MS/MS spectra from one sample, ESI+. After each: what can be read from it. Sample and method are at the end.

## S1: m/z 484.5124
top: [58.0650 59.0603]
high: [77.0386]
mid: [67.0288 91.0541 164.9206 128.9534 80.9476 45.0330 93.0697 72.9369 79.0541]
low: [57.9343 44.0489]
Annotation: Small ions: 93.0697 C7H9+, 91.0541 C7H7+, 79.0541 C6H7+, 77.0386 C6H5+, 67.0288 C3H3N2+, 59.0603 C2H7N2+, 58.0650 C3H8N+. RT = 3.0 min

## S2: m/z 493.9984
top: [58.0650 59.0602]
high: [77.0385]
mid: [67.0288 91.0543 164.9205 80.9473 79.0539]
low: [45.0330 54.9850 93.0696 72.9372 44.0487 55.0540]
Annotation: Small ions: 93.0696 C7H9+, 91.0543 C7H7+, 79.0539 C6H7+, 77.0385 C6H5+, 67.0288 C3H3N2+, 59.0602 C2H7N2+, 58.0650 C3H8N+, 55.0540 C4H7+. RT = 3.1 min

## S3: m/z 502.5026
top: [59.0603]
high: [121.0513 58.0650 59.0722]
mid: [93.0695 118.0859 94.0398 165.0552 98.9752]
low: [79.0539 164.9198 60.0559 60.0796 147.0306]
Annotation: Small ions: 118.0859 C5H12NO2+, 94.0398 C4H4N3+, 79.0539 C6H7+, 59.0603 C2H7N2+, 58.0650 C3H8N+. RT = 3.2 min

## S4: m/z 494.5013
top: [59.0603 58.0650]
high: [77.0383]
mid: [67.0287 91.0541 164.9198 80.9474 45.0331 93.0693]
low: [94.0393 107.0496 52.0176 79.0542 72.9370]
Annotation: Small ions: 107.0496 C7H7O+, 91.0541 C7H7+, 79.0542 C6H7+, 77.0383 C6H5+, 67.0287 C3H3N2+, 59.0603 C2H7N2+, 58.0650 C3H8N+, 45.0331 C2H5O+. RT = 3.3 min

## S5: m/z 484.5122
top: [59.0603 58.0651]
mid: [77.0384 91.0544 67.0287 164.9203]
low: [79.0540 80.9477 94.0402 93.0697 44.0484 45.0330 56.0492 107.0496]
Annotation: Small ions: 107.0496 C7H7O+, 94.0402 C4H4N3+, 93.0697 C7H9+, 91.0544 C7H7+, 79.0540 C6H7+, 77.0384 C6H5+, 67.0287 C3H3N2+, 59.0603 C2H7N2+, 58.0651 C3H8N+, 56.0492 C3H6N+. RT = 3.3 min

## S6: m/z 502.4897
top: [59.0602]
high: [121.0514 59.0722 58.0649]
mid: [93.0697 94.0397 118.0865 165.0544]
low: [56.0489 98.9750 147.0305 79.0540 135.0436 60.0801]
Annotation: Small ions: 118.0865 C5H12NO2+, 94.0397 C4H4N3+, 93.0697 C7H9+, 79.0540 C6H7+, 59.0602 C2H7N2+, 58.0649 C3H8N+. RT = 3.4 min

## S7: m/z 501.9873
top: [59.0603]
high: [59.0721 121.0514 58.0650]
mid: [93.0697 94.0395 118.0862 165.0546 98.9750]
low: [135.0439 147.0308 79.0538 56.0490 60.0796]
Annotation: Small ions: 118.0862 C5H12NO2+, 93.0697 C7H9+, 79.0538 C6H7+, 59.0603 C2H7N2+, 58.0650 C3H8N+. RT = 3.4 min

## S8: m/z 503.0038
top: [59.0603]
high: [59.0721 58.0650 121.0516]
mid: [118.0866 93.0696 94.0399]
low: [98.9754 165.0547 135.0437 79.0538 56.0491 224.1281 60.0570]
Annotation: Small ions: 118.0866 C5H12NO2+, 94.0399 C4H4N3+, 93.0696 C7H9+, 59.0603 C2H7N2+, 58.0650 C3H8N+, 56.0491 C3H6N+. RT = 3.4 min

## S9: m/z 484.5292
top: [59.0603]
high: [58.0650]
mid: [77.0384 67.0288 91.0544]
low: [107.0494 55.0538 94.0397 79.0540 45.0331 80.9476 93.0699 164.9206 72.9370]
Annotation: Small ions: 107.0494 C7H7O+, 94.0397 C4H4N3+, 93.0699 C7H9+, 91.0544 C7H7+, 79.0540 C6H7+, 77.0384 C6H5+, 67.0288 C3H3N2+, 59.0603 C2H7N2+, 58.0650 C3H8N+, 55.0538 C4H7+, 45.0331 C2H5O+. RT = 3.5 min

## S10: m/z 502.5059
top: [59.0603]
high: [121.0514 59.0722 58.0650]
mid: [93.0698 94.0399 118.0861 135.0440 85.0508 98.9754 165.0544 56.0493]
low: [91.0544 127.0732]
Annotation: Small ions: 118.0861 C5H12NO2+, 94.0399 C4H4N3+, 93.0698 C7H9+, 91.0544 C7H7+, 59.0603 C2H7N2+, 58.0650 C3H8N+, 56.0493 C3H6N+. RT = 3.6 min

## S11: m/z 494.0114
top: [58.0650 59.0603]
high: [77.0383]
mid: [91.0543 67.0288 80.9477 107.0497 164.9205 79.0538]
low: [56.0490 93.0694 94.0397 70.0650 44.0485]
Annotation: Small ions: 94.0397 C4H4N3+, 91.0543 C7H7+, 79.0538 C6H7+, 77.0383 C6H5+, 70.0650 C4H8N+, 67.0288 C3H3N2+, 59.0603 C2H7N2+, 58.0650 C3H8N+. RT = 3.6 min

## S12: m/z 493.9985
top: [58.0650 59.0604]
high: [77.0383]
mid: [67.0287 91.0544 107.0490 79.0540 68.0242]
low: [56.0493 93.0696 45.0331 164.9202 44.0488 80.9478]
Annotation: Small ions: 107.0490 C7H7O+, 93.0696 C7H9+, 91.0544 C7H7+, 79.0540 C6H7+, 77.0383 C6H5+, 68.0242 C2H2N3+, 67.0287 C3H3N2+, 59.0604 C2H7N2+, 58.0650 C3H8N+, 56.0493 C3H6N+, 45.0331 C2H5O+. RT = 3.7 min

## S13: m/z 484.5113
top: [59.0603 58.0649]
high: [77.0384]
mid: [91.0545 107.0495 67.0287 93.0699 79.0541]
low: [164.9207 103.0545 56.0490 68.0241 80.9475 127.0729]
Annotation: Small ions: 107.0495 C7H7O+, 103.0545 C8H7+, 93.0699 C7H9+, 91.0545 C7H7+, 79.0541 C6H7+, 77.0384 C6H5+, 68.0241 C2H2N3+, 67.0287 C3H3N2+, 59.0603 C2H7N2+, 58.0649 C3H8N+. RT = 3.8 min

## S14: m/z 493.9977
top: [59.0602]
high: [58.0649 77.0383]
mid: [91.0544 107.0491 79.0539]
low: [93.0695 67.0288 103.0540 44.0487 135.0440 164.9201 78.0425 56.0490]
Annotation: Small ions: 107.0491 C7H7O+, 93.0695 C7H9+, 91.0544 C7H7+, 79.0539 C6H7+, 77.0383 C6H5+, 67.0288 C3H3N2+, 59.0602 C2H7N2+, 58.0649 C3H8N+. Ranked ion formulas (unconfirmed): C14H12N3O15S+, score 0.10. RT = 4.1 min

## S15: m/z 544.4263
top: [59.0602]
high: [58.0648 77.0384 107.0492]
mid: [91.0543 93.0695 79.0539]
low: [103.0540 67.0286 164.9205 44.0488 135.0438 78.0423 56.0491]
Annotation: Small ions: 107.0492 C7H7O+, 103.0540 C8H7+, 93.0695 C7H9+, 91.0543 C7H7+, 79.0539 C6H7+, 77.0384 C6H5+, 59.0602 C2H7N2+, 58.0648 C3H8N+. Ranked ion formulas (unconfirmed): C36H54N3O+, score 0.23. RT = 4.1 min

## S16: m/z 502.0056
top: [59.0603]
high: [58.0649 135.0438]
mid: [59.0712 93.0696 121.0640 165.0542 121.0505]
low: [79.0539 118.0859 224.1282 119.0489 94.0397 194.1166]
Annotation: Small ions: 119.0489 C8H7O+, 118.0859 C5H12NO2+, 94.0397 C4H4N3+, 93.0696 C7H9+, 79.0539 C6H7+, 59.0603 C2H7N2+, 58.0649 C3H8N+. RT = 4.1 min

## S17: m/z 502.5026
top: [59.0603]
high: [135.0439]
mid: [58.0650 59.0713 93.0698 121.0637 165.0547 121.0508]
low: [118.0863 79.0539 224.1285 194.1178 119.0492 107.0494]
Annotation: Small ions: 118.0863 C5H12NO2+, 93.0698 C7H9+, 79.0539 C6H7+, 59.0603 C2H7N2+, 58.0650 C3H8N+. RT = 4.2 min

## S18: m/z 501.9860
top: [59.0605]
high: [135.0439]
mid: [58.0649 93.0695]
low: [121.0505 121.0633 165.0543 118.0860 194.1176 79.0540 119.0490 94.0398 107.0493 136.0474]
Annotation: Small ions: 119.0490 C8H7O+, 118.0860 C5H12NO2+, 93.0695 C7H9+, 79.0540 C6H7+, 59.0605 C2H7N2+, 58.0649 C3H8N+. RT = 4.3 min

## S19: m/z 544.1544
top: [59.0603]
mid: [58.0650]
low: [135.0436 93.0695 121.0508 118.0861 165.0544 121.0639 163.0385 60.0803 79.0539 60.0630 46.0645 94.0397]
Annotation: Small ions: 93.0695 C7H9+, 59.0603 C2H7N2+, 58.0650 C3H8N+. Ranked ion formulas (unconfirmed): C24H21F3N7O5+, score 0.50; C27H20F2N7O4+, score 0.50. RT = 4.9 min

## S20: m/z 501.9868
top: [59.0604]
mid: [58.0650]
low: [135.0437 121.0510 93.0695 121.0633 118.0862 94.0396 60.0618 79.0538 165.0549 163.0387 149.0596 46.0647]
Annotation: Small ions: 59.0604 C2H7N2+, 58.0650 C3H8N+. RT = 4.9 min

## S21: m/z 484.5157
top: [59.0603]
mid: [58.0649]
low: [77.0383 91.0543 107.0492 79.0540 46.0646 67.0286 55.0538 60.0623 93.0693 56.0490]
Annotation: Small ions: 107.0492 C7H7O+, 91.0543 C7H7+, 77.0383 C6H5+, 59.0603 C2H7N2+, 58.0649 C3H8N+. RT = 5.1 min

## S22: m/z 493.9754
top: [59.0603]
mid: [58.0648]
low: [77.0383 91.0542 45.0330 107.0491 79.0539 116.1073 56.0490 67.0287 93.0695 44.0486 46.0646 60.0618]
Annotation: Small ions: 91.0542 C7H7+, 77.0383 C6H5+, 59.0603 C2H7N2+, 58.0648 C3H8N+. RT = 5.2 min

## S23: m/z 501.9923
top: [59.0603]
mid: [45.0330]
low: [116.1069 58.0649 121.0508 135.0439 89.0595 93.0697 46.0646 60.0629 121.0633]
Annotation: Small ions: 116.1069 C6H14NO+, 59.0603 C2H7N2+, 58.0649 C3H8N+. RT = 5.2 min

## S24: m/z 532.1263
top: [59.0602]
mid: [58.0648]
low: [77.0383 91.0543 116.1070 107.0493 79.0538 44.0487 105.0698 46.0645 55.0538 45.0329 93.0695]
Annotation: Small ions: 91.0543 C7H7+, 77.0383 C6H5+, 59.0602 C2H7N2+, 58.0648 C3H8N+. RT = 5.6 min

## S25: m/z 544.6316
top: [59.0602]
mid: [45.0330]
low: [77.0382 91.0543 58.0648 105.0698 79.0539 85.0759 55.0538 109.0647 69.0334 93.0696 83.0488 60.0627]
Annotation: Small ions: 91.0543 C7H7+, 77.0382 C6H5+, 59.0602 C2H7N2+. RT = 6.4 min

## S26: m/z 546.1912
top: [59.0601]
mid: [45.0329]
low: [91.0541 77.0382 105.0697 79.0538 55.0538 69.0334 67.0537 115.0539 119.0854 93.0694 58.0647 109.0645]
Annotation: Small ions: 91.0541 C7H7+, 77.0382 C6H5+, 59.0601 C2H7N2+. RT = 7.1 min

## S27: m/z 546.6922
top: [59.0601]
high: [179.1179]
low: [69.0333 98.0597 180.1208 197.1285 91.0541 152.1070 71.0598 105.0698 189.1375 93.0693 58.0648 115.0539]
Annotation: Small ions: 69.0333 C4H5O+, 59.0601 C2H7N2+. RT = 7.2 min

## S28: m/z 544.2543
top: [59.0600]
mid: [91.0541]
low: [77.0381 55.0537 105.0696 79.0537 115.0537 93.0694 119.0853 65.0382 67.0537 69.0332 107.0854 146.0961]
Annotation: Small ions: 105.0696 C8H9+, 91.0541 C7H7+, 59.0600 C2H7N2+. RT = 7.6 min

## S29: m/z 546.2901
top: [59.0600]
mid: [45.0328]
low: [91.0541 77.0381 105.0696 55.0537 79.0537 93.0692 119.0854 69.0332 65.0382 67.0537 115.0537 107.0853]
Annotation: Small ions: 105.0696 C8H9+, 91.0541 C7H7+, 59.0600 C2H7N2+. RT = 7.7 min

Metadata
Organism listed for the study: Water
Preparation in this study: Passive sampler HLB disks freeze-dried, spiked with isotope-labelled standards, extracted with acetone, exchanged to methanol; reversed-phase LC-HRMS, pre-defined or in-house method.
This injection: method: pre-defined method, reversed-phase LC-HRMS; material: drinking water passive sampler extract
Keywords: Network
